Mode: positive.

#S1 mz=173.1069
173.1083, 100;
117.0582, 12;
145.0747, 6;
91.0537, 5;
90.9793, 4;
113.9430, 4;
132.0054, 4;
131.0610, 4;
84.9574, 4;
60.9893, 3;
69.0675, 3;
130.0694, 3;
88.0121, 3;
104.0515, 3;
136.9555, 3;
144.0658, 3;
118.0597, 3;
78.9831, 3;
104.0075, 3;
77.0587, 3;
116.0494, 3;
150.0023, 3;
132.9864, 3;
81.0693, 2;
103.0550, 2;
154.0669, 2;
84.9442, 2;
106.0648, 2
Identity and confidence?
Ion formula probably C11H13N2+. RT = 34 s

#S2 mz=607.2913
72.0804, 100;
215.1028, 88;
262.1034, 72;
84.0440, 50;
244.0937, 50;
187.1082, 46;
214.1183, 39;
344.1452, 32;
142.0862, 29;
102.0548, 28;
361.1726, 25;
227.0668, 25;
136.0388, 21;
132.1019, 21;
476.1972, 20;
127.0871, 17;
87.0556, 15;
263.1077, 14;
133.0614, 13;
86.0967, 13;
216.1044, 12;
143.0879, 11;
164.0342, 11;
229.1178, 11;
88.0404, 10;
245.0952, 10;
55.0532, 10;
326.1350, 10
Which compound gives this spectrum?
By mass alone: 142.0862 C7H12NO2+, 132.1019 C6H14NO2+, 127.0871 C6H11N2O+, 102.0548 C4H8NO2+, 87.0556 C3H7N2O+, 86.0967 C5H12N+, 84.0440 C4H6NO+, 72.0804 C4H10N+. No formula scored well. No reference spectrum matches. RT = 116 s

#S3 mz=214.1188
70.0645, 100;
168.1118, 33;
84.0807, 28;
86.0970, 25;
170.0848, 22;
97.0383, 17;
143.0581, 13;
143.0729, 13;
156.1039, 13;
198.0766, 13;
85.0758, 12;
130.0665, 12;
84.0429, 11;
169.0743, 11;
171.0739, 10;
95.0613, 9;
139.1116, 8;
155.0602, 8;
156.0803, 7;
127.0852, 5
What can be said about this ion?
Ion formula probably C9H16N3O3+. Estimated probability 0.79. RT = 116 s.
Peak assignments: 169.0743: C8H11NO3+• | 95.0613: C5H7N2+ | 86.0970: C5H12N+ | 85.0758: C4H9N2+ | 84.0807: C5H10N+ | 70.0645: C4H8N+

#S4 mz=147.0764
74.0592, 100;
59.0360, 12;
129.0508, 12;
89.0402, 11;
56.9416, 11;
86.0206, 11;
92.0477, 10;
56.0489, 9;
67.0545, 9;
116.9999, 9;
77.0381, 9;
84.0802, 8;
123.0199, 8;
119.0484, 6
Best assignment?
Ion formula probably C5H11N2O3+. May be an in-source fragment. Estimated probability 0.70. RT = 155 s.
Peak assignments: 74.0592: C3H8NO+ | 56.0489: C3H6N+

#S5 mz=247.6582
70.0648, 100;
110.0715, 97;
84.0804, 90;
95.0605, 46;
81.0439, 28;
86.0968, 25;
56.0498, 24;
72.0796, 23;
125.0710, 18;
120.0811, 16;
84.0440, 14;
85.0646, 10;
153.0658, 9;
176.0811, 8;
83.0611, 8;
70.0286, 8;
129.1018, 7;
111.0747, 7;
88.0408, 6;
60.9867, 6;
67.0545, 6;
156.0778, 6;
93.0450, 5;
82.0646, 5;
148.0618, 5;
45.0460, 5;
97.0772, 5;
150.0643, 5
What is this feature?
No formula scored well. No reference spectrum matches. RT = 184 s

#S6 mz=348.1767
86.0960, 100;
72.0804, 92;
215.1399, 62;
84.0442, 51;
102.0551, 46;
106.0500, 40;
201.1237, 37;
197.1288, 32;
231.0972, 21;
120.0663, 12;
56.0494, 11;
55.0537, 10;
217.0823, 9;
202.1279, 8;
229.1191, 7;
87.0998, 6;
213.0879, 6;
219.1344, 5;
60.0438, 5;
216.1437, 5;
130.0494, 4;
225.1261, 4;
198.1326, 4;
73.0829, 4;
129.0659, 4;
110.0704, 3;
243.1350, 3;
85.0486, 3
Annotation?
[M+H]+ of C14H25N3O7; a weak lead is Glu-Leu-Ser, CC(C)CC(NC(=O)C(N)CCC(=O)O)C(=O)NC(CO)C(=O)O or something close to it. Estimated probability 0.50. RT = 187 s.
Candidates for C14H25N3O7 [M+H]+, with the chance of each: Glu-Leu-Ser, CC(C)CC(NC(=O)C(N)CCC(=O)O)C(=O)NC(CO)C(=O)O (0.04) | Leu-Glu-Ser, CC(C)CC(N)C(=O)NC(CCC(=O)O)C(=O)NC(CO)C(=O)O (0.04) | Ile-Glu-Ser, CCC(C)C(N)C(=O)NC(CCC(=O)O)C(=O)NC(CO)C(=O)O (0.04) | other (0.88)
Peak assignments: 231.0972: C9H15N2O5+ | 229.1191: C10H17N2O4+ | 219.1344: C9H19N2O4+ | 217.0823: C8H13N2O5+ | 215.1399: C10H19N2O3+ | 213.0879: C9H13N2O4+ | 201.1237: C9H17N2O3+ | 197.1288: C10H17N2O2+ | 130.0494: C5H8NO3+ | 120.0663: C4H10NO3+ | 106.0500: C3H8NO3+ | 102.0551: C4H8NO2+ | 86.0960: C5H12N+ | 84.0442: C4H6NO+ | 72.0804: C4H10N+ | 60.0438: C2H6NO+ | 56.0494: C3H6N+ | 55.0537: C4H7+

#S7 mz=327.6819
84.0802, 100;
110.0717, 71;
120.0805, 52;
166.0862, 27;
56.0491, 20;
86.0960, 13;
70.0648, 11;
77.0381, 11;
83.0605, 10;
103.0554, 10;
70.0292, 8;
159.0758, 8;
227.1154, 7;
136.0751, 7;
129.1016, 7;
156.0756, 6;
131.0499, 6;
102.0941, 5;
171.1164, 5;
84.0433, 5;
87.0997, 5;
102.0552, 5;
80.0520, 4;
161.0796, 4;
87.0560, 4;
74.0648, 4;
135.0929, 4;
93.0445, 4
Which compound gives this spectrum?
By mass alone: 120.0805 C8H10N+, 110.0717 C5H8N3+, 86.0960 C5H12N+, 84.0802 C5H10N+, 83.0605 C4H7N2+, 77.0381 C6H5+, 70.0648 C4H8N+, 70.0292 C3H4NO+, 56.0491 C3H6N+. No formula scored well. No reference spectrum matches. RT = 217 s

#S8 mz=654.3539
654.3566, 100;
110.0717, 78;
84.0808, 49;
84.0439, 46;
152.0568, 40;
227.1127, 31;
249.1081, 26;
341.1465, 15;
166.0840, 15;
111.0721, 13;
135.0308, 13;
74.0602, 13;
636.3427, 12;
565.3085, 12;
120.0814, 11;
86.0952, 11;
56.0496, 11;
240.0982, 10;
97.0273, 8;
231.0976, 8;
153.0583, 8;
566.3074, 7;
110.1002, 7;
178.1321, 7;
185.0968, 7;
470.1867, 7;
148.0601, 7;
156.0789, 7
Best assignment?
Neutral losses: H2O to 636.3427. By mass alone: 120.0814 C8H10N+, 110.0717 C5H8N3+, 84.0808 C5H10N+, 84.0439 C4H6NO+, 74.0602 C3H8NO+, 56.0496 C3H6N+. No formula scored well. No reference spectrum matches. RT = 218 s

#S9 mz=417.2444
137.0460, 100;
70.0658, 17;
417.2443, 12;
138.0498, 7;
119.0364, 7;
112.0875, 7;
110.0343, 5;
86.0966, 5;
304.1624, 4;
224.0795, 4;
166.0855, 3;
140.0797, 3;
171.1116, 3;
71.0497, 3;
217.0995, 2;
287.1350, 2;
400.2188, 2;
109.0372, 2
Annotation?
By mass alone: 137.0460 C5H5N4O+, 70.0658 C4H8N+. No formula scored well. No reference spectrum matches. RT = 235 s

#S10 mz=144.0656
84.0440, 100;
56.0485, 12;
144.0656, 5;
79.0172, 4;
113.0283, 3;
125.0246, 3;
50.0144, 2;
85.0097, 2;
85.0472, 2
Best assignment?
Ion formula probably C6H10NO3+. May be an in-source fragment. Estimated probability 0.85. RT = 248 s.
Peak assignments: 144.0656: precursor | 84.0440: C4H6NO+

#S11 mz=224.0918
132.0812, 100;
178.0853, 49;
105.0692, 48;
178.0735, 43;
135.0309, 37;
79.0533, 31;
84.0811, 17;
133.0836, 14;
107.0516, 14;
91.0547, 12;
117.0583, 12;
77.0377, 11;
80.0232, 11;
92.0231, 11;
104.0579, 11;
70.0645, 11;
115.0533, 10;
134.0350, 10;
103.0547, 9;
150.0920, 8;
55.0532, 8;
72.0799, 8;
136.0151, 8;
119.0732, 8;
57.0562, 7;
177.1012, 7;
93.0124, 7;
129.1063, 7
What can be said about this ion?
C11H14NO4+; most likely C11H13NO4 as [M+H]+. No structure assigned. Estimated probability 0.82. RT = 259 s.
Peak assignments: 150.0920: C9H12NO+ | 135.0309: C7H5NO2+• | 132.0812: C9H10N+ | 117.0583: C8H7N+• | 105.0692: C8H9+ | 103.0547: C8H7+ | 91.0547: C7H7+ | 84.0811: C5H10N+ | 79.0533: C6H7+ | 77.0377: C6H5+ | 72.0799: C4H10N+ | 70.0645: C4H8N+

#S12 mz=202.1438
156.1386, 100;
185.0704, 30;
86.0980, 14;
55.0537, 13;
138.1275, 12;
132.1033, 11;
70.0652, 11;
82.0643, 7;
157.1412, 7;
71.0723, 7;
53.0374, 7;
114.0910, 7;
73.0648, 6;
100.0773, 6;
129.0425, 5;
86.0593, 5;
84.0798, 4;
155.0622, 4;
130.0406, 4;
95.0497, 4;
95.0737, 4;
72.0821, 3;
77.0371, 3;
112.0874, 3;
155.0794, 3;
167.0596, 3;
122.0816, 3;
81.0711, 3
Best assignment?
C10H20NO3+; most likely C10H19NO3 as [M+H]+. No structure assigned. Likely class: Carboxylic acids and derivatives. Estimated probability 0.72. RT = 275 s.
Peak assignments: 156.1386: C9H18NO+ | 138.1275: C9H16N+ | 114.0910: C6H12NO+ | 86.0593: C4H8NO+ | 82.0643: C5H8N+ | 73.0648: C4H9O+ | 70.0652: C4H8N+ | 55.0537: C4H7+

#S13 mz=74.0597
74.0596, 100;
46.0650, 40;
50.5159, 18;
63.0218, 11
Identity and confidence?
The ion is C3H8NO+. May be an in-source fragment. Estimated probability 0.92. RT = 282 s.
Peak assignments: 74.0596: precursor | 46.0650: C2H8N+

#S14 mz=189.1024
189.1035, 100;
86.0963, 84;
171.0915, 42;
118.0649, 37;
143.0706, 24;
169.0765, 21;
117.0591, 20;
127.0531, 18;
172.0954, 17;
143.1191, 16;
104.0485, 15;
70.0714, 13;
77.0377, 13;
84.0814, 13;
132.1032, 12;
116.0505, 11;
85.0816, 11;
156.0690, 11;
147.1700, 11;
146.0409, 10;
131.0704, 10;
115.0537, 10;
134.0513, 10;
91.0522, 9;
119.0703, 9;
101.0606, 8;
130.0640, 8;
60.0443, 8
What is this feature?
C11H13N2O+; most likely C11H12N2O as [M+H]+. No structure assigned. RT = 283 s

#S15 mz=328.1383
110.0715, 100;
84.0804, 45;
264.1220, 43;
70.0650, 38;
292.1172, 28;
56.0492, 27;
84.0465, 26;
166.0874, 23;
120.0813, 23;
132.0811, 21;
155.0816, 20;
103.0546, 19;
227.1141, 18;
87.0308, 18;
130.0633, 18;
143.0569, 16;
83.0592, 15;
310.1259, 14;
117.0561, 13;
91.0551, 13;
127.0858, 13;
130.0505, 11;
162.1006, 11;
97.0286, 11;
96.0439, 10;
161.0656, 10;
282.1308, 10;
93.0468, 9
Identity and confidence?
Ion formula probably C15H22NO7+. This scan alone may not settle the call. RT = 283 s

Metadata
Organism or sample type: Pseudomonas aeruginosa
Mass spectrometer: timsTOF Pro
Sample metadata: extract: methanol; material: bacterial cell pellet; strain: isolate CH2682; medium: LB medium; method: reversed-phase C18 LC-MS, ESI positive, timsTOF Pro; time: grown to OD600 about 2
Project: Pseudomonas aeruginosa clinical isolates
